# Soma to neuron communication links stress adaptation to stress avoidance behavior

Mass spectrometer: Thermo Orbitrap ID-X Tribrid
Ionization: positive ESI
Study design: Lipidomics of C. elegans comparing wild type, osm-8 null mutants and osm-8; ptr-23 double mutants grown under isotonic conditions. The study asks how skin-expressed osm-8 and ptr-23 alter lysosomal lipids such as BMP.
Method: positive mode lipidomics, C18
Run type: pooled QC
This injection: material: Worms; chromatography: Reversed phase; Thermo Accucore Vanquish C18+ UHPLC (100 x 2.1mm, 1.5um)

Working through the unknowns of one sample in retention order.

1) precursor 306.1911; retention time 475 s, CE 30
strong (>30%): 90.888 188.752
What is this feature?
Ion formula probably C14H28NO6+. This scan alone may not settle the call. Much of the strong signal is not assigned to this ion.

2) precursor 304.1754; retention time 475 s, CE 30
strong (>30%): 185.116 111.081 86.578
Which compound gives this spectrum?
Ion formula probably C14H26NO6+. Another ion of the same compound would help confirm this. Confidence 0.72.
Peaks:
111.081: C7H11O+
185.116: C10H17O3+

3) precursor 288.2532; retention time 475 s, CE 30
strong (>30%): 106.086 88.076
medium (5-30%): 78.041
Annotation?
C16H34NO3+; most likely C16H33NO3 as [M+H]+. No structure assigned. Confidence 0.73. The spectrum may be mixed.
Peaks:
88.076: C4H10NO+
106.086: C4H12NO2+
Ranked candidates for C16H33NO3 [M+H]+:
Lauryl diethanolamide, CCCCCCCCCCCC(=O)N(CCO)CCO (0.32)
other (0.68)

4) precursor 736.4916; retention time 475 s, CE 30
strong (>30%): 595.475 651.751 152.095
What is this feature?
Ion formula probably C41H71NO8P+.

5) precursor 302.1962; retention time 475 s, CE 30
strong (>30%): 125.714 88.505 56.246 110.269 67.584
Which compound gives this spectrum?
Ion formula C15H28NO5+; adduct and structure open. This scan alone may not settle the call. Much of the strong signal is not assigned to this ion.

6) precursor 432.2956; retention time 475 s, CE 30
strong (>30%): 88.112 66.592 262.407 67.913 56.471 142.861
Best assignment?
Ion formula probably C22H42NO7+. This scan alone may not settle the call. Much of the strong signal is not assigned to this ion. The spectrum may be mixed.

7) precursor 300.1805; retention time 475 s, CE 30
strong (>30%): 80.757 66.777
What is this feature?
Ion formula probably C15H26NO5+. This scan alone may not settle the call. Much of the strong signal is not assigned to this ion.

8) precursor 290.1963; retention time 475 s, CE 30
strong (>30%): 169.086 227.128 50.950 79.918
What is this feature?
Ion formula probably C14H28NO5+. This scan alone may not settle the call. Much of the strong signal is not assigned to this ion. The spectrum may be mixed.

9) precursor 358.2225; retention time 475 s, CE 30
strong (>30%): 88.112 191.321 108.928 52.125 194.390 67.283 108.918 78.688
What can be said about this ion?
Ion formula probably C18H32NO6+. Another ion of the same compound would help confirm this. Much of the strong signal is not assigned to this ion. The spectrum may be mixed.

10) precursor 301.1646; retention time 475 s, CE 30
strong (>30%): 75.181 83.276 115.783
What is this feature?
Ion formula probably C15H25O6+. Another ion of the same compound would help confirm this. Much of the strong signal is not assigned to this ion.

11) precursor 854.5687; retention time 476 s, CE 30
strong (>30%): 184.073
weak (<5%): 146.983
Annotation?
[M+H]+ of PC 42:10, C50H80NO8P. This scan alone may not settle the call. Confidence 0.91.
Peaks:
184.073: C5H15NO4P+

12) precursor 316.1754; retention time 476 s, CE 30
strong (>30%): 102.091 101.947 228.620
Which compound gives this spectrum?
Ion formula C15H26NO6+; adduct and structure open. This scan alone may not settle the call. The spectrum may be mixed.

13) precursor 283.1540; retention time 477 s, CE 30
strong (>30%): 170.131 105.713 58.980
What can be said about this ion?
Ion formula C15H23O5+; adduct and structure open. This scan alone may not settle the call. Much of the strong signal is not assigned to this ion.

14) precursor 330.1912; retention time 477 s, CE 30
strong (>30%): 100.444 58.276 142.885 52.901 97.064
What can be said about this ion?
Ion formula probably C16H28NO6+. This scan alone may not settle the call. Much of the strong signal is not assigned to this ion.

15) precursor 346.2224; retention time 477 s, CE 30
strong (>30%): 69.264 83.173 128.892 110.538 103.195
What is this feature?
Ion formula probably C17H32NO6+. This scan alone may not settle the call. Much of the strong signal is not assigned to this ion.

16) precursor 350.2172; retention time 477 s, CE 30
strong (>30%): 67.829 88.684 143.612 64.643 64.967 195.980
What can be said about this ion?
Ion formula probably C16H32NO7+. Another ion of the same compound would help confirm this. Much of the strong signal is not assigned to this ion.
